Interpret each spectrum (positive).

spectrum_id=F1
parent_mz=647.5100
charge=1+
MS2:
279.2318	1.00 = C18H31O2+
297.2422	0.49 = C18H33O3+
95.0857	0.35 = C7H11+
81.0702	0.32 = C6H9+
109.1014	0.24 = C8H13+
261.2215	0.23 = C18H29O+
280.2353	0.18
123.1170	0.16 = C9H15+
67.0547	0.16 = C5H7+
121.1013	0.11 = C9H13+
243.2110	0.10 = C18H27+
135.1170	0.10 = C10H15+
298.2455	0.09
161.1329	0.08 = C12H17+
147.1170	0.08 = C11H15+
137.1327	0.08 = C10H17+
133.1012	0.06 = C10H13+
107.0857	0.06 = C8H11+
$$$$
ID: Best ion formula, uncertain: C36H71O9+. This ion alone may not settle the call. Elutes at 295 s.

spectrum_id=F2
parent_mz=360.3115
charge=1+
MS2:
279.2322	1.00 = C18H31O2+ (C2H11NO2 lost)
297.2427	0.94 = C18H33O3+ (C2H9NO lost)
163.0758	0.50
95.0858	0.35 = C7H11+
109.1016	0.27 = C8H13+
147.1173	0.27 = C11H15+
99.0804	0.26 = C6H11O+
191.1068	0.24
81.0702	0.24 = C6H9+
149.0965	0.23 = C10H13O+
298.2458	0.20
105.0334	0.18 = C7H5O+
280.2360	0.18
135.1168	0.18 = C10H15+
71.0860	0.17 = C5H11+
151.0758	0.17 = C9H11O2+
261.2218	0.16 = C18H29O+ (C2H13NO3 lost)
189.1276	0.16 = C13H17O+ (C7H25NO3 lost)
$$$$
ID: Ion C20H42NO4+, likely [M+NH4]+ of C20H38O4; structure open. Likely class: Fatty Acyls. Elutes at 295 s.

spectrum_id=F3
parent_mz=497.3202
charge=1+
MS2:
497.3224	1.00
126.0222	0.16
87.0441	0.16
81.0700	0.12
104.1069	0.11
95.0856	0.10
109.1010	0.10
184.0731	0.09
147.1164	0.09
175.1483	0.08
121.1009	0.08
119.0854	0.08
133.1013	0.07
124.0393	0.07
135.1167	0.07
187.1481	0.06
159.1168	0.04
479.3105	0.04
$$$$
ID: Mass differences fit H2O to 479.3105. Small ions: 159.1168 C12H15+, 147.1164 C11H15+, 135.1167 C10H15+, 133.1013 C10H13+, 121.1009 C9H13+, 119.0854 C9H11+, 109.1010 C8H13+, 104.1069 C5H14NO+, 95.0856 C7H11+, 87.0441 C4H7O2+, 81.0700 C6H9+. Often a marker: 104.1069 (choline); isomers are possible. Elutes at 300 s.

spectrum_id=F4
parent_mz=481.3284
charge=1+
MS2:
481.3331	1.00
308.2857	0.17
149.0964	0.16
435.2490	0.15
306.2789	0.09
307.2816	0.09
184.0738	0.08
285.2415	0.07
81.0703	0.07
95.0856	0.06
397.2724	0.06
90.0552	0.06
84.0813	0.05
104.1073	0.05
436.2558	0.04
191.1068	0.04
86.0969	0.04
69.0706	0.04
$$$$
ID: Small ions: 104.1073 C5H14NO+, 95.0856 C7H11+, 90.0552 C3H8NO2+, 86.0969 C5H12N+, 84.0813 C5H10N+, 81.0703 C6H9+, 69.0706 C5H9+. Often a marker: 104.1073 (choline), 84.0813 (lysine or pipecolate immonium); isomers are possible. Elutes at 300 s.

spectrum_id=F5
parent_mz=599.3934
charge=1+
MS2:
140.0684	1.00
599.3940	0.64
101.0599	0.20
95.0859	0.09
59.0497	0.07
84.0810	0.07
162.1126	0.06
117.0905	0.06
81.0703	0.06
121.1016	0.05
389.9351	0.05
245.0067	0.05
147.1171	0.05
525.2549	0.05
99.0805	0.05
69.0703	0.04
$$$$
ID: Best ion formula, uncertain: C36H55O7+. A better scan would help confirm this. Some main peaks are unassigned, so the spectrum may be mixed. Elutes at 296 s.

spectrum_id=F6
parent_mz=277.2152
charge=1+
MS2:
225.1328	1.00
234.1379	0.57
81.0702	0.31 = C6H9+ (C12H20O2 lost)
216.1275	0.31
93.0700	0.30 = C7H9+ (C11H20O2 lost)
95.0857	0.28 = C7H11+ (C11H18O2 lost)
277.2158	0.27 = precursor
107.0857	0.25 = C8H11+ (C10H18O2 lost)
237.1424	0.20
109.1014	0.19 = C8H13+ (C10H16O2 lost)
121.1013	0.17 = C9H13+ (C9H16O2 lost)
67.0547	0.16 = C5H7+
135.1169	0.15 = C10H15+ (C8H14O2 lost)
83.0858	0.15 = C6H11+ (C12H18O2 lost)
149.1327	0.12 = C11H17+ (C7H12O2 lost)
246.1473	0.12
79.0545	0.11 = C6H7+ (C12H22O2 lost)
184.0934	0.09
$$$$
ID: Ion formula C18H29O2+; adduct and structure open. Elutes at 297 s.

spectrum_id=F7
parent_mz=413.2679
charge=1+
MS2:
413.2672	1.00 = precursor
355.2640	0.14 = C24H35O2+ (H3NaO2 lost)
337.2523	0.05
95.0857	0.03 = C7H11+
373.2740	0.03
109.1014	0.03 = C8H13+
147.0768	0.03
159.1175	0.02 = C12H15+
107.0859	0.02 = C8H11+
133.1014	0.02 = C10H13+
145.1014	0.02 = C11H13+
147.1170	0.02 = C11H15+
213.1641	0.02 = C16H21+
121.1016	0.02 = C9H13+
161.1332	0.02 = C12H17+
130.0503	0.02
187.1485	0.02 = C14H19+
395.2920	0.02
$$$$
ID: Best ion formula, uncertain: C24H38NaO4+. This ion alone may not settle the call. Elutes at 300 s.

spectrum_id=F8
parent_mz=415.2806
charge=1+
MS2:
415.2811	1.00 = precursor
357.2795	0.32 = C24H37O2+ (H3NaO2 lost)
355.2640	0.16 = C24H35O2+ (H5NaO2 lost)
119.0857	0.14 = C9H11+
397.3112	0.10
147.1172	0.07 = C11H15+
161.1328	0.07 = C12H17+
95.0857	0.07 = C7H11+
107.0857	0.07 = C8H11+
121.1014	0.06 = C9H13+
159.1172	0.06 = C12H15+
135.1172	0.06 = C10H15+
81.0702	0.06 = C6H9+
337.2528	0.06 = C24H33O+ (H7NaO3 lost)
133.1016	0.05 = C10H13+
356.2680	0.05
147.0767	0.05
145.1015	0.05 = C11H13+
$$$$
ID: [M+Na]+ of C24H40O4; probably ChenoDeoxyCholic acid, CC(CCC(=O)O)C1CCC2C3C(O)CC4CC(O)CCC4(C)C3CCC12C or a near isomer. Elutes at 298 s.
Candidates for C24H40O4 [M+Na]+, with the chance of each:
0.30 Deoxycholic acid, CC(CCC(=O)O)C1CCC2C3CCC4CC(O)CCC4(C)C3CC(O)C12C
0.07 CC(CCC(=O)O)C1CCC2C3CCC4CC(O)CCC4(C)C3C(O)CC12C
0.07 ChenoDeoxyCholic acid, CC(CCC(=O)O)C1CCC2C3C(O)CC4CC(O)CCC4(C)C3CCC12C
0.56 other

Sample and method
Organism: Mus musculus
Acquired on: Q Exactive
Strain: C57BL/6N
Material: feces
Method: C18 UHPLC, Q Exactive, positive mode
Study: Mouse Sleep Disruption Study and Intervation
